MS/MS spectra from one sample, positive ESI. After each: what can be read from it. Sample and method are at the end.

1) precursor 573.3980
0-5%	571.436	308.919	301.212	239.021	230.988
5-20%	507.398	407.207	404.203	356.229	240.151	236.014	187.040 [C6H12NaO3S+]	90.977
20-50%	573.400 [C30H62NaO4S2+ precursor]	406.214	355.228 [C18H36NaO3S+]	237.022
50-100%	405.211 [C18H38NaO4S2+]
Annotation?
Tentative composition C30H62NaO4S2+. (p = 0.63). Retention 2384 s.

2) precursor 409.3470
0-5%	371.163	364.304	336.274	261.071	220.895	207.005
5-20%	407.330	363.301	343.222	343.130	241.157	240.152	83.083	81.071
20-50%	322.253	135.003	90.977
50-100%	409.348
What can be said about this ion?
Tentative composition C24H50NaOS+. Another ion of the same compound would help confirm this. Retention 2385 s.

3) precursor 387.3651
0-5%	387.365 [C24H51OS+ precursor]	250.181	184.978	87.026 [C4H7S+]	86.104	72.089
5-20%	220.182	118.970	97.102	91.055	83.085 [C6H11+]	69.070 [C5H9+]	57.070 [C4H9+]
20-50%	296.332	219.177 [C12H27OS+]
50-100%	385.293	85.101 [C6H13+]	71.086 [C5H11+]
Annotation?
C24H51OS+; most likely C24H50OS as [M+H]+. No structure assigned. (p = 0.81). Retention 2386 s.
Possible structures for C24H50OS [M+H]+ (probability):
  1-dodecylsulfinyldodecane, CCCCCCCCCCCCS(=O)CCCCCCCCCCCC, p=30%
  5-dodecan-5-ylsulfinyldodecane, CCCCCCCC(CCCC)S(=O)C(CCCC)CCCCCCC, p=6%
  none of these, p=64%

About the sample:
Species: Pseudomonas aeruginosa
Instrument: maXis
Preparation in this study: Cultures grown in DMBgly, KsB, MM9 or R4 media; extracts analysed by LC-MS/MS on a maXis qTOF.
Medium: DMBgly
Strain: TUEPA
Dataset: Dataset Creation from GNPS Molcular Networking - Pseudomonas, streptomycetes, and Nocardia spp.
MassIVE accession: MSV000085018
